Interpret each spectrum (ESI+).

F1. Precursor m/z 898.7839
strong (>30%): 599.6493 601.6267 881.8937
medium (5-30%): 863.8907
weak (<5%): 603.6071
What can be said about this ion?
Ion formula C57H104NO6+; adduct and structure open. This scan alone may not settle the call. Some main peaks are unassigned, so the spectrum may be mixed. RT 27.3 min.

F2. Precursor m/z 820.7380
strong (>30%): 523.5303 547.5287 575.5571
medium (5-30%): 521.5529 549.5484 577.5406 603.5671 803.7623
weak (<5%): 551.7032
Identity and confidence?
Ion formula C51H98NO6+; adduct and structure open. This scan alone may not settle the call. RT 27.3 min.

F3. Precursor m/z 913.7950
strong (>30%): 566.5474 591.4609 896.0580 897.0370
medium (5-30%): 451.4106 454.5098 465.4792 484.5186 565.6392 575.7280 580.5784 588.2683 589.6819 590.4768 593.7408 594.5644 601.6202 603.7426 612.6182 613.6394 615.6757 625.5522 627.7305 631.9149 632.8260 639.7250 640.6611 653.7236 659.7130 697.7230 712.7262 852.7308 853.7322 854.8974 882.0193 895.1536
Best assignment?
Ion formula probably C57H105N2O6+. This ion alone may not settle the call. RT 27.3 min.

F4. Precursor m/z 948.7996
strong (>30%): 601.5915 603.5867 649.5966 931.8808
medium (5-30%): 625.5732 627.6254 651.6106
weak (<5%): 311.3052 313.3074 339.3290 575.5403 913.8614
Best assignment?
C61H106NO6+; most likely C61H102O6 as [M+NH4]+. No structure assigned. Estimated probability 0.73. RT 27.4 min.
Assigned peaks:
601.5915 C41H77O2+
603.5867 C44H75+
625.5732 C46H73+

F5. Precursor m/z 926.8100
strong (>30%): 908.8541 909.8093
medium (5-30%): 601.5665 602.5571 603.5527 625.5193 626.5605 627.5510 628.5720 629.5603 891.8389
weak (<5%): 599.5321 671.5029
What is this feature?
Ion formula probably C59H106NO6+. The selected precursor is its M+2 isotope peak. RT 27.5 min.

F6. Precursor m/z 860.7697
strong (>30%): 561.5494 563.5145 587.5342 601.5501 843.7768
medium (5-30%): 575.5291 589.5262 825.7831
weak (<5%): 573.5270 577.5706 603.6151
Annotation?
Ion formula probably C54H102NO6+. This scan alone may not settle the call. RT 27.5 min.

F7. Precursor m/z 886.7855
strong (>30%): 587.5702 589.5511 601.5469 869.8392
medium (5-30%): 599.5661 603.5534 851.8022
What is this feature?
Ion formula C56H104NO6+; adduct and structure open. This scan alone may not settle the call. Some main peaks are unassigned, so the spectrum may be mixed. RT 27.5 min.

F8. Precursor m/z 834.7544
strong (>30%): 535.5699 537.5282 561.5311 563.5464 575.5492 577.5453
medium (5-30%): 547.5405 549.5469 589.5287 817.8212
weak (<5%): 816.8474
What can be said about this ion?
Ion formula probably C52H100NO6+. RT 27.6 min.

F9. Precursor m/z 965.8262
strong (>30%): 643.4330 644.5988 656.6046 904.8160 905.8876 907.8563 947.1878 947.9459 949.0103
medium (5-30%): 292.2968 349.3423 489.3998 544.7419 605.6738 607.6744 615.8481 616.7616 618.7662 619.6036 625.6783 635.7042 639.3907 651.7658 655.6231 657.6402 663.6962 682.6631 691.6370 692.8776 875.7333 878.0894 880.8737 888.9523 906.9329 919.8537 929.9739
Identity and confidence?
Ion formula probably C61H109N2O6+. This ion alone may not settle the call. RT 27.6 min.

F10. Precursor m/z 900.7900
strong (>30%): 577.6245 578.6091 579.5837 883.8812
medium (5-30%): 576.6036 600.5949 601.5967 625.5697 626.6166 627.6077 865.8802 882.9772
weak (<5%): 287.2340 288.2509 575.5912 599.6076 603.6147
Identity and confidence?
Ion formula probably C57H104NO6+. The selected precursor is its M+2 isotope peak. RT 27.6 min.

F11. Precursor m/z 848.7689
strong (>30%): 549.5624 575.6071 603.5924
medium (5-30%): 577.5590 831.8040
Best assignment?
Ion formula probably C53H102NO6+. RT 27.7 min.

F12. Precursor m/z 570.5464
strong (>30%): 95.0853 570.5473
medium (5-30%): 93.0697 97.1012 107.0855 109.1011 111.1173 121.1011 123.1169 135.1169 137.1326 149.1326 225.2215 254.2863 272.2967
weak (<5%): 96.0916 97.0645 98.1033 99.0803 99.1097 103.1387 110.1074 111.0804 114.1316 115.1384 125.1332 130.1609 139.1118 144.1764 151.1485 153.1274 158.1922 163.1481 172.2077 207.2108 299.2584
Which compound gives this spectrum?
Fragments with one fitting formula: 163.1481 C12H19+, 153.1274 C10H17O+, 151.1485 C11H19+, 149.1326 C11H17+, 139.1118 C9H15O+, 137.1326 C10H17+, 135.1169 C10H15+, 123.1169 C9H15+, 121.1011 C9H13+, 111.1173 C8H15+, 109.1011 C8H13+, 107.0855 C8H11+, 97.1012 C7H13+, 95.0853 C7H11+, 93.0697 C7H9+. Tentative formulas, best first: C35H72NO4+ (76% of fragment height). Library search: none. RT 27.7 min.

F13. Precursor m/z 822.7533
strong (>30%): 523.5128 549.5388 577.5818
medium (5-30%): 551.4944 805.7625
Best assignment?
Ion formula probably C51H100NO6+. RT 27.7 min.

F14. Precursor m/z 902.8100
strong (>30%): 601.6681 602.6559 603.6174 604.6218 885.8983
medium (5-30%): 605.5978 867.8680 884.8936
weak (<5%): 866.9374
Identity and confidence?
Ion formula probably C57H106NO6+. The selected precursor is its M+2 isotope peak. RT 27.7 min.

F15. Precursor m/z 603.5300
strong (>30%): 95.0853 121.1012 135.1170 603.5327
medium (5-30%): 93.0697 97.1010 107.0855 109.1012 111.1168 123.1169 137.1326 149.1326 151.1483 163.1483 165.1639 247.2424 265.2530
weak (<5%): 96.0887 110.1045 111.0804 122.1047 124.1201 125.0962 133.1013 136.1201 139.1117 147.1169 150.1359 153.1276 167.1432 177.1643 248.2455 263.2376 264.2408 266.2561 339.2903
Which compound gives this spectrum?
Fragments with one fitting formula: 165.1639 C12H21+, 163.1483 C12H19+, 153.1276 C10H17O+, 151.1483 C11H19+, 149.1326 C11H17+, 139.1117 C9H15O+, 137.1326 C10H17+, 135.1170 C10H15+, 133.1013 C10H13+, 123.1169 C9H15+, 121.1012 C9H13+, 111.1168 C8H15+, 111.0804 C7H11O+, 109.1012 C8H13+, 107.0855 C8H11+, 97.1010 C7H13+, 95.0853 C7H11+, 93.0697 C7H9+. No formula scored well. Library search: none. RT 27.8 min.

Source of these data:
Sample origin: Homo sapiens
Mass spectrometer: LTQ Velos ETD
Run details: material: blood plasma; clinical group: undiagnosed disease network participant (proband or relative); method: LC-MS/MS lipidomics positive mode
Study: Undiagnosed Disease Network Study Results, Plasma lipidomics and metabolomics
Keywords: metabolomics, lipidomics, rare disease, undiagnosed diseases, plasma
